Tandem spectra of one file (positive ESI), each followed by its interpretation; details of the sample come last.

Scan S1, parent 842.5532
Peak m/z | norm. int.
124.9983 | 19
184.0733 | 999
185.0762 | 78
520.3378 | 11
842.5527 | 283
Tentative composition C45H81NO11P+. It comes off at 541 s.
Peak assignments: 184.0733 C5H15NO4P+; 842.5527 C45H81NO11P+ precursor

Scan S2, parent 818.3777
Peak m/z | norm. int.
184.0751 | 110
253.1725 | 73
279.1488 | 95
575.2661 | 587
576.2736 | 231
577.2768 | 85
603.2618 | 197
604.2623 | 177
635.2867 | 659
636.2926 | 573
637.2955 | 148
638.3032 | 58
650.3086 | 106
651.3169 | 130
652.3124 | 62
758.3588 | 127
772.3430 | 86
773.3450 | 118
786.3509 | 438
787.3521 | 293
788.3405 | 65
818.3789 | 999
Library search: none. Formula: undetermined. Losses from the precursor: CH4O to 786.3509. It comes off at 543 s.

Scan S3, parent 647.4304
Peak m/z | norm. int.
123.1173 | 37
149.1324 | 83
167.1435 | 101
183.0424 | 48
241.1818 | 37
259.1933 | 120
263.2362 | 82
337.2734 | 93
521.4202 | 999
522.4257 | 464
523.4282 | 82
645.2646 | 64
Ion C34H64O9P+, likely [M+H]+ of C34H63O9P; structure open. It comes off at 545 s.
Chance of each structure for C34H63O9P [M+H]+: CCCCCC=CCC=CCCCCCCCC(=O)OC(COC(=O)CCCCCCCCCCO)COP(=O)(O)OCC (in silico) 0.11; CCCCCC=CCC=CCCCCCCCC(=O)OCC(COP(=O)(O)OCC)OC(=O)CCCCCCCCCCO (in silico) 0.05; not listed 0.84
Peak assignments: 149.1324 C11H17+; 167.1435 C11H19O+; 263.2362 C18H31O+; 337.2734 C21H37O3+; 521.4202 C32H57O5+ (C2H7O4P lost)

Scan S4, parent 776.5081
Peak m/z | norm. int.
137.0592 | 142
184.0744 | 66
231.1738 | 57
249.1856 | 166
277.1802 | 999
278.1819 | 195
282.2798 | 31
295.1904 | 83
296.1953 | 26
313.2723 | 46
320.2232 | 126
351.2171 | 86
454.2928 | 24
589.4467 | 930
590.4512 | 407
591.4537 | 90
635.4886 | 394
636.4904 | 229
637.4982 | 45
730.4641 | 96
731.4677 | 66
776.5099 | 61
Tentative composition C40H75NO11P+. It comes off at 554 s.
Peak assignments: 137.0592 C8H9O2+; 184.0744 C12H10NO+; 231.1738 C16H23O+; 277.1802 C17H25O3+; 295.1904 C17H27O4+; 313.2723 C19H37O3+; 351.2171 C20H31O5+; 589.4467 C36H61O6+ (C4H14NO5P lost); 635.4886 C38H67O7+ (C2H8NO4P lost); 730.4641 C38H69NO10P+ (C2H6O lost); 776.5099 C40H75NO11P+ precursor

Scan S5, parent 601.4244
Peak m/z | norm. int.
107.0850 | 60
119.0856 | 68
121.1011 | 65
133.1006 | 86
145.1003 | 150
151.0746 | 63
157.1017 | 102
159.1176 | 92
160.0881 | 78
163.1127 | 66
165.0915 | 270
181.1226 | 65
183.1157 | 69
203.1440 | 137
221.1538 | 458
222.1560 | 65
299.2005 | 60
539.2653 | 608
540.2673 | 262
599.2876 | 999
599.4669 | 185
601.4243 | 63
Ion formula C40H57O4+; adduct and structure open. This scan alone may not settle the call. Much of the strong signal is not assigned to this ion. It comes off at 562 s.

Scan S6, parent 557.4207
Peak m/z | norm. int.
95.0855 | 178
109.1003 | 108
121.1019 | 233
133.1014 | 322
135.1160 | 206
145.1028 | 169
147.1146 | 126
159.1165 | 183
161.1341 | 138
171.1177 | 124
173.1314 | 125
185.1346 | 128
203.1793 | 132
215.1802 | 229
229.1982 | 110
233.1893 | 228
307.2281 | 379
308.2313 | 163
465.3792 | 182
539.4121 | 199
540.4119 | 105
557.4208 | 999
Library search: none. Formula: undetermined. Fragments with one fitting formula: 173.1314 C13H17+, 159.1165 C12H15+, 135.1160 C10H15+, 133.1014 C10H13+, 109.1003 C8H13+, 95.0855 C7H11+. It comes off at 562 s.

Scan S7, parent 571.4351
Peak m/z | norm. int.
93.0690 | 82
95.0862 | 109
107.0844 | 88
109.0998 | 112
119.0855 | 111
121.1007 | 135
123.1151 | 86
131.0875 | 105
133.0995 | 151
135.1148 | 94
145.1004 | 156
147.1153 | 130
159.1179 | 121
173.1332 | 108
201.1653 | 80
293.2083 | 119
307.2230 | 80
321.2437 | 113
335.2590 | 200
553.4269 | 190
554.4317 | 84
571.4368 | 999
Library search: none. Formula: undetermined. Fragments with one fitting formula: 145.1004 C11H13+, 121.1007 C9H13+, 119.0855 C9H11+, 93.0690 C7H9+. It comes off at 574 s.

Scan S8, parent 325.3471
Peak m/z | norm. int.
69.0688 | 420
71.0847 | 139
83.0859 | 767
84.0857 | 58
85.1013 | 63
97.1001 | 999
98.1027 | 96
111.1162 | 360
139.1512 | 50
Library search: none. Formula: undetermined. Fragments with one fitting formula: 111.1162 C8H15+, 85.1013 C6H13+, 83.0859 C6H11+, 71.0847 C5H11+. It comes off at 603 s.

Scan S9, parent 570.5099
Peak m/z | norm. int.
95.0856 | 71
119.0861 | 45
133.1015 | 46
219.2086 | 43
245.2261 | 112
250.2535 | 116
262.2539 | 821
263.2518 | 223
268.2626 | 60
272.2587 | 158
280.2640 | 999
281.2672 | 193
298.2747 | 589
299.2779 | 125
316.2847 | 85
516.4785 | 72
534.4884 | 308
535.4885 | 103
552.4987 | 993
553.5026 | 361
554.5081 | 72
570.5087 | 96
Ion C34H68NO5+, likely [M+H]+ of C34H67NO5; structure open. It comes off at 621 s.
Peak assignments: 95.0856 C7H11+; 119.0861 C9H11+; 133.1015 C10H13+; 245.2261 C18H29+; 250.2535 C17H32N+; 268.2626 C17H34NO+; 272.2587 C16H34NO2+; 280.2640 C18H34NO+; 316.2847 C18H38NO3+; 516.4785 C34H62NO2+ (3 H2O lost); 534.4884 C34H64NO3+ (2 H2O lost); 552.4987 C34H66NO4+ (H2O lost); 570.5087 C34H68NO5+ precursor

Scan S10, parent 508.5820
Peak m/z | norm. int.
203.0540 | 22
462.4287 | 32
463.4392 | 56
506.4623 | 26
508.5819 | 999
Tentative composition C35H74N+. It comes off at 640 s.

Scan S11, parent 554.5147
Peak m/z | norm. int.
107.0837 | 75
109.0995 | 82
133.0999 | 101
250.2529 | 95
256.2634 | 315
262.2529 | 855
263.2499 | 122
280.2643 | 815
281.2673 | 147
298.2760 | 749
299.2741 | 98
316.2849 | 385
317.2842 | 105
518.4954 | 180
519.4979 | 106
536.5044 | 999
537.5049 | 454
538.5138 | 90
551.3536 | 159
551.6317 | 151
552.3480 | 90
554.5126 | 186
Ion formula C34H68NO4+; adduct and structure open. This ion alone may not settle the call. It comes off at 641 s.

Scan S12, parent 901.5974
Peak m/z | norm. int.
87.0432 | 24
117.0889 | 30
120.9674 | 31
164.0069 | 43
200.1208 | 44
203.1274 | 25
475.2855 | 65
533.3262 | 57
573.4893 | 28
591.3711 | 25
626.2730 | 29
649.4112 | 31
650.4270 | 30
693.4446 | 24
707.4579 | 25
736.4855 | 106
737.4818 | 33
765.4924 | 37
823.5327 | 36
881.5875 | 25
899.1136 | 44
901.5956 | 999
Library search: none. Formula: undetermined. Losses from the precursor: HF to 881.5875. Fragments with one fitting formula: 87.0432 C4H7O2+. It comes off at 668 s.

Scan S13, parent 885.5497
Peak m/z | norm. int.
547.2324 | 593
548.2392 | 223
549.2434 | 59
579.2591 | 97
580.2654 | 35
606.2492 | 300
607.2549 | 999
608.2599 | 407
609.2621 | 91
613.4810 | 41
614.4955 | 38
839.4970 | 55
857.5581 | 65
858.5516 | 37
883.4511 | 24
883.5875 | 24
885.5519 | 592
Ion C55H73N4O6+, likely [M+H]+ of C55H72N4O6; structure open. It comes off at 675 s.
Chance of each structure for C55H72N4O6 [M+H]+: C=CC1=C(C)C2=NC1=CC1=NC(=C(CC)C1=CO)C=c1[nH]c3c(c1C)C(=O)C(C(=O)OC)C=3C1=NC(=C2)C(C)C1CCC(=O)OCC=C(C)CCCC(C)CCCC(C)CCCC(C)C 0.30; C=CC1=C(C)C2=NC1=CC1=NC(=CC3=NC4=C(C5=NC(=C2)C(C)C5CCC(=O)OCC=C(C)CCCC(C)CCCC(C)CCCC(C)C)C(O)(C(=O)OC)C(=O)C4=C3C)C(CC)=C1C 0.07; C=CC1=C2C=C3N=C(C=c4[nH]c5c(c4C)C(=O)C(C(=O)OC)C=5C4=NC(=CC(=N2)C1=CO)C(C)C4CCC(=O)OCC=C(C)CCCC(C)CCCC(C)CCCC(C)C)C(CC)=C3C 0.04; not listed 0.59
Peak assignments: 547.2324 C33H31N4O4+; 579.2591 C34H35N4O5+; 607.2549 C35H35N4O6+; 839.4970 C54H67N2O6+ (CH6N2 lost); 857.5581 C54H73N4O5+ (CO lost); 885.5519 C55H73N4O6+ precursor

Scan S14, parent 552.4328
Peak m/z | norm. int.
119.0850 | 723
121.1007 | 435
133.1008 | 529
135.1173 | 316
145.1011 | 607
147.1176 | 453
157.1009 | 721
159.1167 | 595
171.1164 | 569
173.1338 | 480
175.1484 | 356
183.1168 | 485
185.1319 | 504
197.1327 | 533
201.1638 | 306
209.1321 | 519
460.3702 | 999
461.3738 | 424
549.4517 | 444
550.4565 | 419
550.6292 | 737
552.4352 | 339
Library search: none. Formula: undetermined. Fragments with one fitting formula: 171.1164 C13H15+, 159.1167 C12H15+, 157.1009 C12H13+, 145.1011 C11H13+, 133.1008 C10H13+, 121.1007 C9H13+, 119.0850 C9H11+. It comes off at 677 s.

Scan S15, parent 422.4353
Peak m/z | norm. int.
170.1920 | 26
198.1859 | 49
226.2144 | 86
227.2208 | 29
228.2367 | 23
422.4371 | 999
Ion formula C28H56NO+; adduct and structure open. This scan alone may not settle the call. It comes off at 680 s.

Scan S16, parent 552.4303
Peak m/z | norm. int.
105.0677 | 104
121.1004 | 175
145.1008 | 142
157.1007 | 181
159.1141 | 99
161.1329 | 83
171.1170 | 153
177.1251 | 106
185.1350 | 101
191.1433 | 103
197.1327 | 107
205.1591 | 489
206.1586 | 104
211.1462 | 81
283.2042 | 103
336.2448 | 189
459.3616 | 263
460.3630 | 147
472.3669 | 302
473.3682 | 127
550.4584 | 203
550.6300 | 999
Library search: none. Formula: undetermined. Fragments with one fitting formula: 171.1170 C13H15+, 157.1007 C12H13+, 145.1008 C11H13+, 121.1004 C9H13+. It comes off at 728 s.

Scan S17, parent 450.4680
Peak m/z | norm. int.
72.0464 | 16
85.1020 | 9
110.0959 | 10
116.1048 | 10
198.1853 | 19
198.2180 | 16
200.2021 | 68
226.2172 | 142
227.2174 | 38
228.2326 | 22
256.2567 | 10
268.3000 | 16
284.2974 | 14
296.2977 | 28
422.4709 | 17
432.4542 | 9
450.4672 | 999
Tentative composition C30H60NO+. It comes off at 731 s.

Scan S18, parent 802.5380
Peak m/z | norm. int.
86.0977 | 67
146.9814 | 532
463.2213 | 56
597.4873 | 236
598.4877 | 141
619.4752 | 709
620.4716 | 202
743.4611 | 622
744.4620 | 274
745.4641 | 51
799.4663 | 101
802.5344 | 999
Ion formula C44H78NNaO8P+; adduct and structure open. Likely class: Glycerophospholipids. It comes off at 733 s.
Peak assignments: 146.9814 C2H5NaO4P+; 597.4873 C39H65O4+; 743.4611 C41H69NaO8P+ (C3H9N lost); 802.5344 C44H78NNaO8P+ precursor

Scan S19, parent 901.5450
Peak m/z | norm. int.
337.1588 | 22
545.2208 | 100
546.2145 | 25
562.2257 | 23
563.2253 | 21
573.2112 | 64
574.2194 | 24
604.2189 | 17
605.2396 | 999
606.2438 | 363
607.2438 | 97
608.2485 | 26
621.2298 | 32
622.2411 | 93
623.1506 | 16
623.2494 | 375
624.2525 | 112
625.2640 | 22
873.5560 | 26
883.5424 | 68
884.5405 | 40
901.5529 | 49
[M+H]+ of C55H72N4O7; a weak lead is C=Cc1c(C)c2cc3nc(c4c5[nH]c(cc6nc(cc1[nH]2)C(C=O)=C6CC)c(C)c5C(=O)C4(O)C(=O)OC)C(CCC(=O)OCC=C(C)CCCC(C)CCCC(C)CCCC(C)C)C3C or something close to it. Likely class: Tetrapyrroles and derivatives. It comes off at 761 s.
Chance of each structure for C55H72N4O7 [M+H]+: C=Cc1c(C)c2cc3nc(c4c5[nH]c(cc6nc(cc1[nH]2)C(C=O)=C6CC)c(C)c5C(=O)C4(O)C(=O)OC)C(CCC(=O)OCC=C(C)CCCC(C)CCCC(C)CCCC(C)C)C3C 0.52; not listed 0.48
Peak assignments: 545.2208 C35H31NO5+•; 573.2112 C34H29N4O5+; 605.2396 C35H33N4O6+; 623.2494 C35H35N4O7+; 901.5529 C55H73N4O7+ precursor

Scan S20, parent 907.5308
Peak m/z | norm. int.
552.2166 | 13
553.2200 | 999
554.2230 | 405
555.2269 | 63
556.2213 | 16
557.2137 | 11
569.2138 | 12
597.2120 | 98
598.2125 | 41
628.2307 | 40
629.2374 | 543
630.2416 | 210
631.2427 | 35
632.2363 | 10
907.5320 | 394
Tentative composition C55H72N4NaO6+. It comes off at 777 s.
Chance of each structure for C55H72N4O6 [M+Na]+: Pheophytin-b, C=Cc1c(C)c2cc3nc(c4c5[nH]c(cc6nc(cc1[nH]2)C(C=O)=C6CC)c(C)c5C(=O)C4C(=O)OC)C(CCC(=O)OCC=C(C)CCCC(C)CCCC(C)CCCC(C)C)C3C 0.13; not listed 0.87
Peak assignments: 597.2120 C34H30N4NaO5+; 907.5320 C55H72N4NaO6+ precursor

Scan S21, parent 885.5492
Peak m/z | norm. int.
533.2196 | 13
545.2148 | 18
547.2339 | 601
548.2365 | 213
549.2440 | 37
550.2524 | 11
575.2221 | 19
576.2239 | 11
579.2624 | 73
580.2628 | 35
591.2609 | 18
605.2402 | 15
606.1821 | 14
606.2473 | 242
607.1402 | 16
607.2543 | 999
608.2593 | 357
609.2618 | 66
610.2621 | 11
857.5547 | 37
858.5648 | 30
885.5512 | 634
Ion C55H73N4O6+, likely [M+H]+ of C55H72N4O6; structure open. Likely class: Tetrapyrroles and derivatives. It comes off at 777 s.
Chance of each structure for C55H72N4O6 [M+H]+: C=CC1=C(C)C2=NC1=CC1=NC(=C(CC)C1=CO)C=c1[nH]c3c(c1C)C(=O)C(C(=O)OC)C=3C1=NC(=C2)C(C)C1CCC(=O)OCC=C(C)CCCC(C)CCCC(C)CCCC(C)C 0.30; C=CC1=C(C)C2=NC1=CC1=NC(=CC3=NC4=C(C5=NC(=C2)C(C)C5CCC(=O)OCC=C(C)CCCC(C)CCCC(C)CCCC(C)C)C(O)(C(=O)OC)C(=O)C4=C3C)C(CC)=C1C 0.07; C=CC1=C2C=C3N=C(C=c4[nH]c5c(c4C)C(=O)C(C(=O)OC)C=5C4=NC(=CC(=N2)C1=CO)C(C)C4CCC(=O)OCC=C(C)CCCC(C)CCCC(C)CCCC(C)C)C(CC)=C3C 0.04; not listed 0.59
Peak assignments: 547.2339 C33H31N4O4+; 606.2473 C35H34N4O6+•; 607.2543 C35H35N4O6+; 885.5512 C55H73N4O6+ precursor

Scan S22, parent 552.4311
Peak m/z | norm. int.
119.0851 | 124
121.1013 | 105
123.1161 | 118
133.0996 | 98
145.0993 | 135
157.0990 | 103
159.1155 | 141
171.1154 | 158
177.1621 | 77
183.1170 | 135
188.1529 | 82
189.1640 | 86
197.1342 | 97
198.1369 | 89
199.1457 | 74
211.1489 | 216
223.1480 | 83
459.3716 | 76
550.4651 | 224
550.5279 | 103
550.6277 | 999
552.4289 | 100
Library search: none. Formula: undetermined. Fragments with one fitting formula: 123.1161 C9H15+, 121.1013 C9H13+, 119.0851 C9H11+. It comes off at 778 s.

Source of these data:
Source given for the study: food metagenome
Instrument: maXis
Material: cilantro
Extract: ethanol
Method: dilution 1x
Treatment: raw
Title: GFOP - Food - Plate16 fruit/veg
